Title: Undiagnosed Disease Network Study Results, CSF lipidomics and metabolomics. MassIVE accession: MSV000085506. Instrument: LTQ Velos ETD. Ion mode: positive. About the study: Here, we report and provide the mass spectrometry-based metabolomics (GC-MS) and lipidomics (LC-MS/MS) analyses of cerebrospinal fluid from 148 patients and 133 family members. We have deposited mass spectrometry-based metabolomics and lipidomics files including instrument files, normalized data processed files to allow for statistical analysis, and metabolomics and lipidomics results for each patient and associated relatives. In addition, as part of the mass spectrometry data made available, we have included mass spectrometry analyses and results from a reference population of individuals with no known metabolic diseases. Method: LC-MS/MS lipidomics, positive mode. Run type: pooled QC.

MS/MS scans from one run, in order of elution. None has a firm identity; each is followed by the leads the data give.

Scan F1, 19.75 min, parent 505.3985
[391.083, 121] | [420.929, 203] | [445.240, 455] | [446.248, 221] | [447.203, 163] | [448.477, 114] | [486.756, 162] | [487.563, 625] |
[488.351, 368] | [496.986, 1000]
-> Tentative composition C30H53N2O4+. This scan alone may not settle the call. Some main peaks are unassigned, so the spectrum may be mixed.

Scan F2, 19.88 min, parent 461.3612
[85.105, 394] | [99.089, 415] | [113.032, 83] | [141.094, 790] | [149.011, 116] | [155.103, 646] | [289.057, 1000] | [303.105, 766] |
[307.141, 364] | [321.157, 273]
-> Ion formula C29H49O4+; adduct and structure open. This scan alone may not settle the call. Some main peaks are unassigned, so the spectrum may be mixed.

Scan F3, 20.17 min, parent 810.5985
[184.035, 1000] (C4H11NO5P+) | [478.267, 131] | [479.295, 22] | [553.272, 22] | [554.205, 202] | [772.573, 115] | [774.536, 37] | [792.613, 44] |
[793.534, 34] | [810.599, 30] (C46H85NO8P+ precursor)
-> A weak lead: PC 38:4, C46H84NO8P, [M+H]+. This scan alone may not settle the call.

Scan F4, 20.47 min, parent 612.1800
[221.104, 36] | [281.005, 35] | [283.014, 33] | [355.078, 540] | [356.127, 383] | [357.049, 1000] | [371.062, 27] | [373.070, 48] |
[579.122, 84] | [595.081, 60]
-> Likely siloxane background ion. This scan alone may not settle the call.

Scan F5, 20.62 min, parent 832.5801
[146.982, 390] (C2H5NaO4P+) | [341.305, 73] (C21H41O3+) | [489.237, 44] (C25H39NaO6P+) | [627.534, 154] | [649.516, 1000] | [773.508, 165] (C43H75NaO8P+ (C3H9N lost)) | [832.582, 46] (C46H84NNaO8P+ precursor)
-> A weak lead: PC 38:4, C46H84NO8P, [M+Na]+.

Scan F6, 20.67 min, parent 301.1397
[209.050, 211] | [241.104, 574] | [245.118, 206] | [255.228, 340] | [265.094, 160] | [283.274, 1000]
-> Ion formula C16H22NaO4+; adduct and structure open. This ion alone may not settle the call.

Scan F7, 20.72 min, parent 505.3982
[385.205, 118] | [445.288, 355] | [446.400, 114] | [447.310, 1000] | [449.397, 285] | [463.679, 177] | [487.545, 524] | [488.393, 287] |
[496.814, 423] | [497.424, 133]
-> Tentative composition C30H53N2O4+. This scan alone may not settle the call.

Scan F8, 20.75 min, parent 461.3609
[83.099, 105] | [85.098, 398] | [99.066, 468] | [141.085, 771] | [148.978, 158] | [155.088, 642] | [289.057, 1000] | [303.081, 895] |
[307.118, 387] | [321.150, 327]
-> Tentative composition C29H49O4+. This scan alone may not settle the call. Some main peaks are unassigned, so the spectrum may be mixed.

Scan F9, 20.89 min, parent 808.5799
[146.982, 998] (C2H5NaO4P+) | [184.073, 33] | [465.237, 62] (C23H39NaO6P+) | [603.534, 525] | [625.516, 1000] | [749.508, 257] (C41H75NaO8P+ (C3H9N lost)) | [808.582, 83] (C44H84NNaO8P+ precursor)
-> Ion C44H84NNaO8P+, likely [M+Na]+ of C44H84NO8P; structure open.

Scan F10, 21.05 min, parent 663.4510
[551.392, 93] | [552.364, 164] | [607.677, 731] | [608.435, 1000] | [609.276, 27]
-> Likely Tris(2,4-di-tert-butylphenyl)phosphate, CC(C)(C)c1ccc(OP(=O)(Oc2ccc(C(C)(C)C)cc2C(C)(C)C)Oc2ccc(C(C)(C)C)cc2C(C)(C)C)c(C(C)(C)C)c1 (C42H63O4P, [M+H]+). Class: Organic phosphoric acids and derivatives. This scan alone may not settle the call.
Candidates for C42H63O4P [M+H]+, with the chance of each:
Tris(2,4-di-tert-butylphenyl)phosphate, CC(C)(C)c1ccc(OP(=O)(Oc2ccc(C(C)(C)C)cc2C(C)(C)C)Oc2ccc(C(C)(C)C)cc2C(C)(C)C)c(C(C)(C)C)c1: 77%
none of these: 23%

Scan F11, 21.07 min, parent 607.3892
[383.140, 25] | [439.203, 243] (C26H32O4P+) | [495.265, 1000] (C30H40O4P+) | [551.328, 265] (C34H48O4P+ (C4H8 lost)) | [607.391, 20] (C38H56O4P+ precursor)
-> Ion C38H56O4P+, likely [M+H]+ of C38H55O4P; structure open.
Candidates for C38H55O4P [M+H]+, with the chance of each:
CC(C)(C)c1ccc(OP(=O)(Oc2ccc(C(C)(C)C)cc2C(C)(C)C)Oc2ccc(C(C)(C)C)cc2C(C)(C)C)cc1 (in silico): 16%
(2-tert-butylphenyl) bis(2,4-ditert-butylphenyl) phosphate, CC(C)(C)c1ccc(OP(=O)(Oc2ccccc2C(C)(C)C)Oc2ccc(C(C)(C)C)cc2C(C)(C)C)c(C(C)(C)C)c1: 4%
none of these: 80%

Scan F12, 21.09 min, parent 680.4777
[454.434, 59] | [535.586, 80] | [557.536, 98] | [622.551, 114] | [624.459, 224] | [642.183, 73] | [645.562, 64] | [647.691, 63] |
[648.580, 99] | [663.455, 1000] (C42H64O4P+ (NH3 lost))
-> Tentative composition C42H67NO4P+. This ion alone may not settle the call.

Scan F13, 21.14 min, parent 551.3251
[383.140, 112] (C22H24O4P+) | [439.203, 525] (C26H32O4P+) | [495.265, 1000] (C30H40O4P+ (C4H8 lost)) | [551.328, 58] (C34H48O4P+ precursor)
-> Ion C34H48O4P+, likely [M+H]+ of C34H47O4P; structure open.
Candidates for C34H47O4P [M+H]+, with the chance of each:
bis(2,4-ditert-butylphenyl) phenyl phosphate, CC(C)(C)c1ccc(OP(=O)(Oc2ccccc2)Oc2ccc(C(C)(C)C)cc2C(C)(C)C)c(C(C)(C)C)c1: 28%
CC(C)(C)c1ccc(OP(=O)(Oc2ccc(C(C)(C)C)cc2)Oc2ccc(C(C)(C)C)cc2C(C)(C)C)cc1 (in silico): 3%
none of these: 69%

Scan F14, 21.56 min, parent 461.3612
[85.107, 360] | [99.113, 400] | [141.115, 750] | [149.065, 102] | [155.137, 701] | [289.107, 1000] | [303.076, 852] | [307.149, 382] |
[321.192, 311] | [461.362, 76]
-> Tentative composition C29H49O4+. This scan alone may not settle the call. Some main peaks are unassigned, so the spectrum may be mixed.

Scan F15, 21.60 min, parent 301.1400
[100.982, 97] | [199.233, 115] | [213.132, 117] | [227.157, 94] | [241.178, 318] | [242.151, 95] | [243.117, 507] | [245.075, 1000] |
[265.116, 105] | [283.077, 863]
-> Tentative composition C16H22NaO4+. This scan alone may not settle the call.

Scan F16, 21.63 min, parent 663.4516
[395.264, 77] | [439.203, 73] (C26H32O4P+) | [440.206, 111] | [495.265, 398] (C30H40O4P+) | [496.269, 1000] | [551.328, 204] (C34H48O4P+) | [552.332, 792] | [608.394, 238] |
[629.534, 72] | [647.546, 86]
-> Likely Tris(2,4-di-tert-butylphenyl)phosphate, CC(C)(C)c1ccc(OP(=O)(Oc2ccc(C(C)(C)C)cc2C(C)(C)C)Oc2ccc(C(C)(C)C)cc2C(C)(C)C)c(C(C)(C)C)c1 (C42H63O4P, [M+H]+). Class: Organic phosphoric acids and derivatives.
Candidates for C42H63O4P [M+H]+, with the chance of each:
Tris(2,4-di-tert-butylphenyl)phosphate, CC(C)(C)c1ccc(OP(=O)(Oc2ccc(C(C)(C)C)cc2C(C)(C)C)Oc2ccc(C(C)(C)C)cc2C(C)(C)C)c(C(C)(C)C)c1: 70%
none of these: 30%

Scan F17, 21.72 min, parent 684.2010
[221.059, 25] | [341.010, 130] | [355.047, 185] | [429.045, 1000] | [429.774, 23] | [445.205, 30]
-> Likely siloxane background ion. This scan alone may not settle the call.

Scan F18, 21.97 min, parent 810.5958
[146.982, 1000] (C2H5NaO4P+) | [265.252, 25] | [467.253, 67] (C23H41NaO6P+) | [605.550, 558] | [627.531, 819] | [751.524, 247] (C41H77NaO8P+ (C3H9N lost)) | [810.598, 93] (C44H86NNaO8P+ precursor)
-> Tentative composition C44H86NNaO8P+. This scan alone may not settle the call.

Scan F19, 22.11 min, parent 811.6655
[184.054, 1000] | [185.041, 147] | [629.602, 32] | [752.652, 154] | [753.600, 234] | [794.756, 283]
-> Tentative composition C47H92N2O6P+. This scan alone may not settle the call. Some main peaks are unassigned, so the spectrum may be mixed.

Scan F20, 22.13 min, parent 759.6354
[184.036, 1000] (C4H11NO5P+) | [741.559, 168]
-> A weak lead: SM 38:1;O2, C43H87N2O6P, [M+H]+.

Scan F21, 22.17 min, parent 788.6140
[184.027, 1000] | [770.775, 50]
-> Tentative composition C44H87NO8P+. This scan alone may not settle the call.

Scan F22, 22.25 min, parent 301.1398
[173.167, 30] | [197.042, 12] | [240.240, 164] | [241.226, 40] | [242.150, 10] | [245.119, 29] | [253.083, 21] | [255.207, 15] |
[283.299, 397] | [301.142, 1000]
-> Tentative composition C16H22NaO4+. This scan alone may not settle the call.

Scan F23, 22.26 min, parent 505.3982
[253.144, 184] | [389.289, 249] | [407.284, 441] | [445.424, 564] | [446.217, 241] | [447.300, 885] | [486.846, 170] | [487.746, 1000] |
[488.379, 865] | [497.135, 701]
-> Tentative composition C30H53N2O4+. This scan alone may not settle the call.

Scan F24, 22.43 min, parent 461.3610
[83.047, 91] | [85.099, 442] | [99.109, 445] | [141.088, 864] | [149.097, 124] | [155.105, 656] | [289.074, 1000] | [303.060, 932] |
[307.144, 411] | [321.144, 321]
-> Tentative composition C29H49O4+. This scan alone may not settle the call. Some main peaks are unassigned, so the spectrum may be mixed.

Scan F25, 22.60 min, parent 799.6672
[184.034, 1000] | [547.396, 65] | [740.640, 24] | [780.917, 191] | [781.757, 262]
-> Ion formula C46H92N2O6P+; adduct and structure open. This scan alone may not settle the call. Some main peaks are unassigned, so the spectrum may be mixed.

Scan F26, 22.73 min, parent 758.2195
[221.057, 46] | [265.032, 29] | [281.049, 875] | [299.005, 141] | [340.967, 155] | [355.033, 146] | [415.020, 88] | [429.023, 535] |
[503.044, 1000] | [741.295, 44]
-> Likely siloxane background ion. This scan alone may not settle the call.

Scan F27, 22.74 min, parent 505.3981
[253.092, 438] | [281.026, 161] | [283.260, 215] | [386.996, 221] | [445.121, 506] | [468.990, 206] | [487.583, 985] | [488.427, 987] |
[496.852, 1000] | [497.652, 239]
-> Tentative composition C30H53N2O4+. This scan alone may not settle the call. Some main peaks are unassigned, so the spectrum may be mixed.

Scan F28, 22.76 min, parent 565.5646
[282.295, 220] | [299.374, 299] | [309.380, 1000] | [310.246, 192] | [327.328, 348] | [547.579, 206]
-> Ion formula C36H73N2O2+; adduct and structure open. This scan alone may not settle the call. Some main peaks are unassigned, so the spectrum may be mixed.

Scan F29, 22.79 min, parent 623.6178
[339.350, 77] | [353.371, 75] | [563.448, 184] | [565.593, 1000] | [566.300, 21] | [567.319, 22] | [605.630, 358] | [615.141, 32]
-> Likely inorganic or metal-containing ion. This scan alone may not settle the call.

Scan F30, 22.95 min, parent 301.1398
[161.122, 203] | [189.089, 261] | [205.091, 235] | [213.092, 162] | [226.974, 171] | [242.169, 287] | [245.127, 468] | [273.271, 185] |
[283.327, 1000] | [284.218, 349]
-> Tentative composition C16H22NaO4+. This ion alone may not settle the call.
